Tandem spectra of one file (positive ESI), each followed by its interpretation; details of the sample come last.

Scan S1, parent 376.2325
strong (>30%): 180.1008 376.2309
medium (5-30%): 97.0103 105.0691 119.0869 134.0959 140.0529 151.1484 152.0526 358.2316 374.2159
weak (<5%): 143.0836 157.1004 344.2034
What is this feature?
Fragments with one fitting formula: 157.1004 C12H13+, 151.1484 C11H19+, 134.0959 C9H12N+, 105.0691 C8H9+. No confident formula. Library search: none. It comes off at 3.6 min.

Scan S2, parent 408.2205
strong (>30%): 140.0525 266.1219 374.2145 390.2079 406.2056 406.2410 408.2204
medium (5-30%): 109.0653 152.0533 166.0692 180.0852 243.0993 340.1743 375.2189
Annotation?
Best ion formula, uncertain: C22H34NO4S+. A better scan would help confirm this. It comes off at 3.3 min.

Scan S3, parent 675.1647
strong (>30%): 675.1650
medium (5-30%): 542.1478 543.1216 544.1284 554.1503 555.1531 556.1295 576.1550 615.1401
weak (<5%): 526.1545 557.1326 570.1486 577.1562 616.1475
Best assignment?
Neutral losses: C2H4O2 to 615.1401, C5H8O4 to 543.1216. No confident formula. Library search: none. It comes off at 3.1 min.

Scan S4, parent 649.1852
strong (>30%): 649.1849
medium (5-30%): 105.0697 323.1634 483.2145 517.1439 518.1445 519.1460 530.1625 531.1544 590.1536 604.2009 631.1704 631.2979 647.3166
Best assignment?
Neutral losses: C5H8O4 to 517.1439. Fragments with one fitting formula: 105.0697 C8H9+. No confident formula. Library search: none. It comes off at 3.1 min.

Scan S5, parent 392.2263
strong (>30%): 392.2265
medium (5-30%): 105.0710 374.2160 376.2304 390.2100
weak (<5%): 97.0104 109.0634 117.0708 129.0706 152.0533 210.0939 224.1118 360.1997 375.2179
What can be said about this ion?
Best ion formula, uncertain: C22H34NO3S+. It comes off at 3.1 min.

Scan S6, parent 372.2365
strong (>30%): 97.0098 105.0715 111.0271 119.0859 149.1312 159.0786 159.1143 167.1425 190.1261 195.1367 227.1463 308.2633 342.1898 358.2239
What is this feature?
Fragments with one fitting formula: 119.0859 C9H11+. No confident formula. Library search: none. It comes off at 3.5 min.

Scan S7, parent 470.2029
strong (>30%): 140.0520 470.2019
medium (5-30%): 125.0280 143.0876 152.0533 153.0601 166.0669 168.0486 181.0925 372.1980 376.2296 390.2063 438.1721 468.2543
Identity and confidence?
No confident formula. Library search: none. It comes off at 3.2 min.

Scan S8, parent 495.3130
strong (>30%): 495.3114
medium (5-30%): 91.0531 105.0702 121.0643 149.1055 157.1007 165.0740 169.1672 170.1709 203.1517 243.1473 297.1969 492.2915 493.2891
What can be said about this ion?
Fragments with one fitting formula: 157.1007 C12H13+, 105.0702 C8H9+. No confident formula. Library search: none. It comes off at 3.4 min.

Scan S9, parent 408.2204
strong (>30%): 408.2209 [C22H34NO4S+ (precursor)]
medium (5-30%): 105.0693 [C8H9+] 138.0369 [C7H8NS+] 140.0513 152.0525 [C8H10NS+] 166.0684 [C9H12NS+] 180.0842 [C10H14NS+] 224.1105 [C12H18NOS+] 278.1205 [C15H20NO2S+] 280.1367 [C15H22NO2S+] 390.2113 [C22H32NO3S+ (H2O lost)] 390.2424 392.2256 406.2059
What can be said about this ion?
Best ion formula, uncertain: C22H34NO4S+. A better scan would help confirm this. Confidence 0.60. It comes off at 3.1 min.

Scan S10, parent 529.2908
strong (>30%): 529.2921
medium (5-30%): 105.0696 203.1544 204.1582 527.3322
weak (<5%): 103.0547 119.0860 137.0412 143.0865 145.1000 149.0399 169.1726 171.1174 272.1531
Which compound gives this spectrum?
Fragments with one fitting formula: 171.1174 C13H15+, 143.0865 C11H11+, 119.0860 C9H11+, 105.0696 C8H9+, 103.0547 C8H7+. No confident formula. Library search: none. It comes off at 3.4 min.

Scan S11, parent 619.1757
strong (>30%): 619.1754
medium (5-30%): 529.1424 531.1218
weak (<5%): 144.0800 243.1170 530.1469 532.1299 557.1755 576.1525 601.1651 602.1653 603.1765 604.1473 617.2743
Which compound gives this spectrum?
Neutral losses: H2O to 601.1651. Candidate ion formulas, none certain: C32H31N2O9S+ (score 0.08, explains 84%). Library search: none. It comes off at 3.0 min.

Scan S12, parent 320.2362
strong (>30%): 320.2375 [C23H30N+ (precursor)]
medium (5-30%): 105.0694 [C8H9+] 216.1752 [C15H22N+]
weak (<5%): 103.0538 [C8H7+] 104.0560 106.0731 160.1132 162.9739 179.1064 180.9844 200.1419 [C14H18N+] 211.1446 240.9859 301.2225
What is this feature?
Best ion formula, uncertain: C23H30N+. Confidence 0.53. It comes off at 3.3 min.

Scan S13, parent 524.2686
strong (>30%): 524.2684 [C27H42NO7S+ (precursor)]
medium (5-30%): 161.0947 166.0691 [C9H12NS+] 194.0986 [C11H16NS+] 360.1995 378.2102 [C21H32NO3S+]
weak (<5%): 99.0275 107.0476 140.0524 [C7H10NS+] 152.0531 [C8H10NS+] 153.0598 [C8H11NS+•] 180.0842 [C10H14NS+] 358.2190 [C22H32NOS+] 361.2075
What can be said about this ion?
Likely formula C27H41NO7S ([M+H]+, ion C27H42NO7S+). Confidence 0.74. It comes off at 3.0 min.

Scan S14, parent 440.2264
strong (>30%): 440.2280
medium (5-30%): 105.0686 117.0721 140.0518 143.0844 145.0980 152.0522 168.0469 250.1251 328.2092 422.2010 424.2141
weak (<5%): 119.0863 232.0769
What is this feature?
Fragments with one fitting formula: 119.0863 C9H11+. Candidate ion formulas, none certain: C26H34NO3S+ (score 0.30, explains 77%). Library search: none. It comes off at 3.1 min.

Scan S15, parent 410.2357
strong (>30%): 408.2199 410.2359 [C22H36NO4S+ (precursor)]
medium (5-30%): 140.0524 [C7H10NS+] 152.0528 [C8H10NS+] 153.0602 [C8H11NS+•] 166.0694 [C9H12NS+] 180.0831 [C10H14NS+] 224.1096 [C12H18NOS+] 278.1218 [C15H20NO2S+] 360.1980 [C21H30NO2S+ (CH6O2 lost)] 374.2139 [C22H32NO2S+ (2 H2O lost)] 375.2175 390.2121 392.2244 [C22H34NO3S+ (H2O lost)]
Annotation?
Best ion formula, uncertain: C22H36NO4S+. Confidence 0.59. It comes off at 3.1 min.

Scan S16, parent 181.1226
strong (>30%): 181.1226 [C11H17O2+ (precursor)]
medium (5-30%): 107.0856 [C8H11+ (C3H6O2 lost)] 135.1163 [C10H15+ (CH2O2 lost)] 139.0759 [C8H11O2+ (C3H6 lost)] 163.1116 [C11H15O+ (H2O lost)]
weak (<5%): 91.0522 105.0703 [C8H9+ (C3H8O2 lost)] 106.0726 108.0868 121.0658 121.1009 [C9H13+ (C2H4O2 lost)] 130.0806 145.1018 [C11H13+ (2 H2O lost)] 164.1140
Which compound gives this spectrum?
Likely Dihydroactinidiolide, CC1(C)CCCC2(C)OC(=O)C=C12 (C11H16O2, [M+H]+). Likely class: Benzofurans. Confidence 0.79. It comes off at 3.2 min.
Candidates for C11H16O2 [M+H]+, with the chance of each: Dihydroactinidiolide, CC1(C)CCCC2(C)OC(=O)C=C12: 0.79 | not listed: 0.21

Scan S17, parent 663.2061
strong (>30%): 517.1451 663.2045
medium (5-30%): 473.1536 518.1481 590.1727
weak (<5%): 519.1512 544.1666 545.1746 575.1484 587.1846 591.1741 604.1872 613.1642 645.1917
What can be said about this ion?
Neutral losses: H2O to 645.1917, C6H10O4 to 517.1451. Candidate ion formulas, none certain: C30H35N2O15+ (score 0.15, explains 94%). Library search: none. It comes off at 3.1 min.

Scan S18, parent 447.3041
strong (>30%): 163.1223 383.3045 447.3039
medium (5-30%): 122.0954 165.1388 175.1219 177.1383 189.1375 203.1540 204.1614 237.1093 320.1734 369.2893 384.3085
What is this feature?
Fragments with one fitting formula: 165.1388 C10H17N2+, 163.1223 C10H15N2+. No confident formula. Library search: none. It comes off at 3.2 min.

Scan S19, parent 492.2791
strong (>30%): 346.2203 [C21H32NOS+] 492.2794 [C27H42NO5S+ (precursor)]
medium (5-30%): 347.2229
weak (<5%): 105.0691 [C8H9+] 131.0843 140.0521 [C7H10NS+] 145.1003 152.0526 166.0676 [C9H12NS+] 260.1471 [C16H22NS+] 328.2092 [C21H30NS+] 348.2187
Annotation?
Best ion formula, uncertain: C27H42NO5S+. Confidence 0.81. It comes off at 3.2 min.

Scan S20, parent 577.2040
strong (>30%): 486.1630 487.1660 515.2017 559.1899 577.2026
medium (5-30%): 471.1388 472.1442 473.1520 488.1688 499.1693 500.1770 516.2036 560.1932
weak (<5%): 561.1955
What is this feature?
Neutral losses: H2O to 559.1899. Candidate ion formulas, none certain: C27H33N2O12+ (score 0.48, explains 86%); C37H26FN4O2+ (score 0.23, explains 91%). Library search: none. It comes off at 3.2 min.

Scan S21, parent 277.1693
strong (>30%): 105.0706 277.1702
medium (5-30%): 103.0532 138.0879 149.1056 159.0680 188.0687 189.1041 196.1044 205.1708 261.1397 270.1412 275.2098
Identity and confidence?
Best ion formula, uncertain: C19H21N2+. It comes off at 3.0 min.

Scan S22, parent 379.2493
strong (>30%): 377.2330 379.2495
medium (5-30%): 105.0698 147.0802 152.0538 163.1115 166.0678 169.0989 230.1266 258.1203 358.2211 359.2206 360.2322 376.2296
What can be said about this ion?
Fragments with one fitting formula: 105.0698 C8H9+. Candidate ion formulas, none certain: C23H31N4O+ (score 0.12, explains 50%). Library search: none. It comes off at 3.4 min.

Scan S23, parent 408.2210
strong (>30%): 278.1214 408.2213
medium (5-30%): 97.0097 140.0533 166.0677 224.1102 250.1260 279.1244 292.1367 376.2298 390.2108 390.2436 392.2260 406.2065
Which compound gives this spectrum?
Neutral losses: H2O to 390.2108. Candidate ion formulas, none certain: C22H34NO4S+ (score 0.85, explains 91%). Top candidate: [M+H]+ of C22H33NO4S. If C22H34NO4S+: peaks explained: 390.2108 C22H32NO3S+, 292.1367 C16H22NO2S+, 278.1214 C15H20NO2S+, 250.1260 C14H20NOS+, 224.1102 C12H18NOS+, 166.0677 C9H12NS+, 140.0533 C7H10NS+, 97.0097 C5H5S+. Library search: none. It comes off at 3.1 min.

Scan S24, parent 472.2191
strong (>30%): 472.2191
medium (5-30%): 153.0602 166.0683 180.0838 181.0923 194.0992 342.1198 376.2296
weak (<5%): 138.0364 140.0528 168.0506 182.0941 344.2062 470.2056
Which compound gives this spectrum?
Candidate ion formulas, none certain: C23H38NO5S2+ (score 0.51, explains 97%). Top candidate: [M+H]+ of C23H37NO5S2. If C23H38NO5S2+: peaks explained: 376.2296 C22H34NO2S+, 342.1198 C16H24NO3S2+, 194.0992 C11H16NS+, 180.0838 C10H14NS+, 168.0506 C5H14NOS2+, 166.0683 C9H12NS+, 140.0528 C7H10NS+, 138.0364 C7H8NS+. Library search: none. It comes off at 3.0 min.

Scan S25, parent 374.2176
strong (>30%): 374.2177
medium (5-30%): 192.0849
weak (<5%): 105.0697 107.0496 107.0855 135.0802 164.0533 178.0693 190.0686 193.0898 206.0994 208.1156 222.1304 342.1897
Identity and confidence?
Neutral losses: CH4O to 342.1897. Fragments with one fitting formula: 107.0855 C8H11+, 107.0496 C7H7O+, 105.0697 C8H9+. Candidate ion formulas, none certain: C22H32NO2S+ (score 0.16, explains 93%); C19H36NO2S2+ (score 0.11, explains 91%). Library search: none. It comes off at 3.0 min.

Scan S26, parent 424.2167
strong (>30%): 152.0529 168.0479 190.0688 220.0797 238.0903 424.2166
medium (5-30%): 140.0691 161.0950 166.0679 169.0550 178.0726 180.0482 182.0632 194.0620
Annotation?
Candidate ion formulas, none certain: C22H34NO5S+ (score 0.36, explains 92%). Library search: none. It comes off at 3.5 min.

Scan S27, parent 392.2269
strong (>30%): 392.2272 [C22H34NO3S+ (precursor)]
medium (5-30%): 374.2153 [C22H32NO2S+ (H2O lost)] 376.2311
weak (<5%): 97.0110 [C5H5S+] 105.0699 [C8H9+] 117.0703 [C9H9+] 140.0530 [C7H10NS+] 161.0960 [C11H13O+] 210.0950 [C11H16NOS+] 224.1100 [C12H18NOS+] 358.2196 360.1990 [C21H30NO2S+ (CH4O lost)] 377.2351 390.2087
Best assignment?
Best ion formula, uncertain: C22H34NO3S+. Confidence 0.56. It comes off at 3.0 min.

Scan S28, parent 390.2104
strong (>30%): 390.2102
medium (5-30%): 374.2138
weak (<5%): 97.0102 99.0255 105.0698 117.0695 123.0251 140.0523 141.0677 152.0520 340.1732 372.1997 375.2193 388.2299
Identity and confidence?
Neutral losses: H2O to 372.1997. Fragments with one fitting formula: 117.0695 C9H9+, 105.0698 C8H9+. No confident formula. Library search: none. It comes off at 3.2 min.

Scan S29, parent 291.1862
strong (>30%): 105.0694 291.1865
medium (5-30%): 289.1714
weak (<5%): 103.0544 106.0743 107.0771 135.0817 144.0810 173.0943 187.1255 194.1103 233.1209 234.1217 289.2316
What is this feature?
Candidate ion formulas, none certain: C20H23N2+ (score 0.90, explains 45%). Top candidate: [M+H]+ of C20H22N2. If C20H23N2+: fragment formulas: 144.0810 C10H10N+, 105.0694 C8H9+, 103.0544 C8H7+. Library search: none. It comes off at 3.0 min.

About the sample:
Species: Cyanobacteria
Mass spectrometer: maXis
Study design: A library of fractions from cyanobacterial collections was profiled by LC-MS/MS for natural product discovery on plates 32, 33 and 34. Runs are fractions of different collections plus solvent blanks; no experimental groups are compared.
Study: Cyanobacteria Plate 32 33 34
